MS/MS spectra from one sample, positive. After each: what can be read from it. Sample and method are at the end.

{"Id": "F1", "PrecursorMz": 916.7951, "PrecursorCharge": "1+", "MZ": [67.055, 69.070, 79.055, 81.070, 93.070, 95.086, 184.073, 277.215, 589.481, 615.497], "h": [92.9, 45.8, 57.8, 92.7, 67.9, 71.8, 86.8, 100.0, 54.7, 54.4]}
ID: By mass alone: 95.086 C7H11+, 93.070 C7H9+, 81.070 C6H9+, 79.055 C6H7+, 69.070 C5H9+, 67.055 C5H7+. Observed at 5.5 min.

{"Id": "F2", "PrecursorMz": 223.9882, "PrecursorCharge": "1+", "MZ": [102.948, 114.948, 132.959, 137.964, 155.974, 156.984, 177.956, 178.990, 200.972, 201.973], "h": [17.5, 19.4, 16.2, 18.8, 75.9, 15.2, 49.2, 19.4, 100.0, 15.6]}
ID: Likely inorganic or metal-containing ion. Confidence 0.80. Observed at 5.5 min.

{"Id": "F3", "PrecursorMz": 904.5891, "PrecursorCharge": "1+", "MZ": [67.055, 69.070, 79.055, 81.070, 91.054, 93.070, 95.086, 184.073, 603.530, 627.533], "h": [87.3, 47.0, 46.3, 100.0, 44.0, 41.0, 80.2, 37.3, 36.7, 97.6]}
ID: Best ion formula, uncertain: C47H87NO13P+. Confidence 0.80. Observed at 5.5 min.
Fragment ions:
184.073: C5H15NO4P+
95.086: C7H11+
93.070: C7H9+
91.054: C7H7+
81.070: C6H9+
79.055: C6H7+
69.070: C5H9+
67.055: C5H7+

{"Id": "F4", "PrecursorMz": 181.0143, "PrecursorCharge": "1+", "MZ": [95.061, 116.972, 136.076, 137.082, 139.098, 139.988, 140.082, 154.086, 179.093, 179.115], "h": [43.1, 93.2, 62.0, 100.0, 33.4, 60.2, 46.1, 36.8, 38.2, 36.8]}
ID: Likely inorganic or metal-containing ion. A better scan would help confirm this. Confidence 0.78. Observed at 5.5 min.

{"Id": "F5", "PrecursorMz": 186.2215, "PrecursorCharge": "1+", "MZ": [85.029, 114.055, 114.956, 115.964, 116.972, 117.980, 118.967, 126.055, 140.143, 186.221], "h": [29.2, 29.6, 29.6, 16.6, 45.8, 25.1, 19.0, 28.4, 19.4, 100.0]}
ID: The ion is C12H28N+. Possibly formed in the source. Some main peaks are unassigned, so the spectrum may be mixed. Observed at 5.6 min.

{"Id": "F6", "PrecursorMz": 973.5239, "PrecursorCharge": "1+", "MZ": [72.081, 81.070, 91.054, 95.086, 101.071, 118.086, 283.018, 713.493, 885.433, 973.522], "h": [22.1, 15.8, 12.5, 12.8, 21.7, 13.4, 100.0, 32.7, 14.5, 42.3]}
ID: Best ion formula, uncertain: C47H83NaO17P+. Observed at 5.5 min.

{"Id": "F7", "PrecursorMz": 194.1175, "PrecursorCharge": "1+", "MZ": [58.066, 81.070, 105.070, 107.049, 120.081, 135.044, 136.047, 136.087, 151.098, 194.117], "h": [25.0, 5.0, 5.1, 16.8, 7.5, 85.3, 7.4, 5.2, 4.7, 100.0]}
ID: C11H16NO2+; most likely C11H15NO2 as [M+H]+. No structure assigned. Confidence 0.80. Observed at 5.5 min.
Fragment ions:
194.117: precursor
135.044: C8H7O2+
120.081: C8H10N+
107.049: C7H7O+
105.070: C8H9+
81.070: C6H9+
58.066: C3H8N+

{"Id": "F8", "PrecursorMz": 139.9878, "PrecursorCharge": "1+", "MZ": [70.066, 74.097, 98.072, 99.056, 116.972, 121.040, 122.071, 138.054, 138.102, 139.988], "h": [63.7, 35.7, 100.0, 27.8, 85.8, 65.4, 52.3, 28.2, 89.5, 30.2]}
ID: Unassigned. Observed at 5.6 min.

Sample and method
MS platform: Q Exactive Plus
Run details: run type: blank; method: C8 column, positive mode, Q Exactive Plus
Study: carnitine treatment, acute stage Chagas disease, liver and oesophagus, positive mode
